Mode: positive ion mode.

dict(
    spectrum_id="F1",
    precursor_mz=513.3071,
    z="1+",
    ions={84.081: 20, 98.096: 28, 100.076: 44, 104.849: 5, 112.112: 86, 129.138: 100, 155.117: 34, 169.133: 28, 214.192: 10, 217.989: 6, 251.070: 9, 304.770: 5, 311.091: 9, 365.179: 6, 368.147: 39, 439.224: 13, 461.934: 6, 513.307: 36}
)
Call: Low-mass fragments fit 129.138 C7H17N2+, 112.112 C7H14N+, 100.076 C5H10NO+, 98.096 C6H12N+, 84.081 C5H10N+. Formula candidates: C28H41N4O5+, score 0.13. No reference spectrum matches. Eluted at 0.9 min.

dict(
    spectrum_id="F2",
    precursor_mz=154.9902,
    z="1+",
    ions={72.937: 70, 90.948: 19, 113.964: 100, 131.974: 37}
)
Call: Reads as inorganic or metal-containing ion. (p = 0.80). Eluted at 0.6 min.

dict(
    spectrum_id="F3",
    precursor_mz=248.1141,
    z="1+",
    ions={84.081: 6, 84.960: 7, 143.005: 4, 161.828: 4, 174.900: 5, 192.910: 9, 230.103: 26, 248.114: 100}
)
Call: Likely formula C11H13N5O2 ([M+H]+, ion C11H14N5O2+). A better scan would help confirm this. (p = 0.71). Eluted at 0.8 min.
Peaks: 84.081 C5H10N+ loss of C6H4N4O2; 230.103 C11H12N5O+ loss of H2O; 248.114 C11H14N5O2+ (precursor)

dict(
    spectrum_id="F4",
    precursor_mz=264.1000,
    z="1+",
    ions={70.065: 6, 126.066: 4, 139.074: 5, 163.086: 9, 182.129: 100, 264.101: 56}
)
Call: Low-mass fragments fit 70.065 C4H8N+. Formula candidates: C9H18N3O4S+, score 0.08. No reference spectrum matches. Eluted at 0.6 min.

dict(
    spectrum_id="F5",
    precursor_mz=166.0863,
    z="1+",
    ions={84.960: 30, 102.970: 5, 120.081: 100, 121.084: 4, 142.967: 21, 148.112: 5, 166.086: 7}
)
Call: Likely Phenylalanine, NC(Cc1ccccc1)C(=O)O (C9H11NO2, [M+H]+). A better scan would help confirm this. (p = 0.81). Eluted at 0.7 min.
Candidates for C9H11NO2 [M+H]+, with the chance of each: Phenylalanine, NC(Cc1ccccc1)C(=O)O, p=81%; other, p=19%
Peaks: 120.081 C8H10N+ phenylalanine immonium; 166.086 C9H12NO2+ (precursor)

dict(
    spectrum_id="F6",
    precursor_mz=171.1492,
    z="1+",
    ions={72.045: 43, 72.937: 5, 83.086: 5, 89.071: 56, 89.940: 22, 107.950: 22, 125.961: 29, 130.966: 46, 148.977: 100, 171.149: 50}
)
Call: Tentative composition C9H19N2O+. Much of the strong signal is not assigned to this ion. Eluted at 0.8 min.

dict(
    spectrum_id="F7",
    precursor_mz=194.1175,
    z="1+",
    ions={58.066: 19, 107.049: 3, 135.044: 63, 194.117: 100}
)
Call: [M]+ of C11H16NO2; best candidate, uncertain: (4-carboxyphenyl)methyl-trimethylazanium, C[N+](C)(C)Cc1ccc(C(=O)O)cc1. (p = 0.58). Eluted at 0.9 min.
Candidates for C11H16NO2 [M]+, with the chance of each: (4-carboxyphenyl)methyl-trimethylazanium, C[N+](C)(C)Cc1ccc(C(=O)O)cc1, p=58%; (3-carboxyphenyl)methyl-trimethylazanium, C[N+](C)(C)Cc1cccc(C(=O)O)c1, p=6%; other, p=36%
Peaks: 58.066 C3H8N+ loss of C8H8O2; 107.049 C7H7O+ loss of C4H9NO; 135.044 C8H7O2+ loss of C3H9N; 194.117 C11H16NO2+ (precursor)

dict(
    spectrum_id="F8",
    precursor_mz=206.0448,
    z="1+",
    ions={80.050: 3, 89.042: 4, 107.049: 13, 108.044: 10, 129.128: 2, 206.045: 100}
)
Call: Tentative composition C10H8NO4+. A better scan would help confirm this. (p = 0.86). Eluted at 0.6 min.
Candidates for C10H7NO4 [M+H]+, with the chance of each: xanthurenic acid, O=C(O)c1cc(O)c2cccc(O)c2n1, p=35%; other, p=65%
Peaks: 107.049 C7H7O+ loss of C3HNO3; 108.044 C6H6NO+ loss of C4H2O3; 206.045 C10H8NO4+ (precursor)

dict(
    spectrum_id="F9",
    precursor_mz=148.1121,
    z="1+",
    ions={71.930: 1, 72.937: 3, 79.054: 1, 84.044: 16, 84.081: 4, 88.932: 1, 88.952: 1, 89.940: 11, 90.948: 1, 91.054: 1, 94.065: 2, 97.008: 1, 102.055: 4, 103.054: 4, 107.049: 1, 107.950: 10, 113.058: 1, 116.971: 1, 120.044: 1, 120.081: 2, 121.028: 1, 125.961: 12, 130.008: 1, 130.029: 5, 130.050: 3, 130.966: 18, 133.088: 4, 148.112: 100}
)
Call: Tentative composition C10H14N+. Another ion of the same compound would help confirm this. Eluted at 0.7 min.

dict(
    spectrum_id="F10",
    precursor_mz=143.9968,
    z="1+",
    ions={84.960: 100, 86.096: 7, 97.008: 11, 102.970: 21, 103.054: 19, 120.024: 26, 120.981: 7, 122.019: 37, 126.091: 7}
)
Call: Reads as inorganic or metal-containing ion. A better scan would help confirm this. (p = 0.78). Eluted at 0.7 min.

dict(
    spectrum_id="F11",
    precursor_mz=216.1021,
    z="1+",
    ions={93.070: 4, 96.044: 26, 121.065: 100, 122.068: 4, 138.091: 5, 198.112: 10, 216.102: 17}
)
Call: Likely formula C13H13NO2 ([M+H]+, ion C13H14NO2+). (p = 0.80). Eluted at 0.7 min.
Peaks: 93.070 C7H9+ loss of C6H5NO2; 96.044 C5H6NO+ loss of C8H8O; 121.065 C8H9O+ loss of C5H5NO; 216.102 C13H14NO2+ (precursor)

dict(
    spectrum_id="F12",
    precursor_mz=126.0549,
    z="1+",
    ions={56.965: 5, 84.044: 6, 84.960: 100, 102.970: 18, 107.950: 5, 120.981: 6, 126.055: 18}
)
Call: Composition C6H8NO2+; not identified further. A better scan would help confirm this. Much of the strong signal is not assigned to this ion. Eluted at 0.7 min.

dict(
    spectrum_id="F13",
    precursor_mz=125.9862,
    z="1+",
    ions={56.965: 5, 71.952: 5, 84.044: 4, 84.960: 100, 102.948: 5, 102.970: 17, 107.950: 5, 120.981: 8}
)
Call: Probably not a sample metabolite as such: calcium adduct ion, CaC3H4NO2+. (p = 0.65). Eluted at 0.7 min.

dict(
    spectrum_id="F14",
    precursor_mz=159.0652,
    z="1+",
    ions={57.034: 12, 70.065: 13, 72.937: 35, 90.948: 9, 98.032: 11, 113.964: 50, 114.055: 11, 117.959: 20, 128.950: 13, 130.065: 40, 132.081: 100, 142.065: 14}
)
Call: Low-mass fragments fit 114.055 C5H8NO2+, 57.034 C3H5O+. Formula: undetermined. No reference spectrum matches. Eluted at 0.9 min.

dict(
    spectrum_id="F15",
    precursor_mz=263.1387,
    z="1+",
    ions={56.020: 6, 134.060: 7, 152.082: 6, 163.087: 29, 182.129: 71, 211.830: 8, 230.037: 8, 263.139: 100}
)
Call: Tentative composition C14H19N2O3+. A better scan would help confirm this. Eluted at 0.7 min.

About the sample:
Sample origin: Rattus
MS platform: Q Exactive
Preparation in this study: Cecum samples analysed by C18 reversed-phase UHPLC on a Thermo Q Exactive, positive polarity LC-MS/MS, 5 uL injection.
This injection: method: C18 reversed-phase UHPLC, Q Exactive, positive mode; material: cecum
Project: SEED - Rat Cecum
Tags: SEED, CMI, rat, cecum
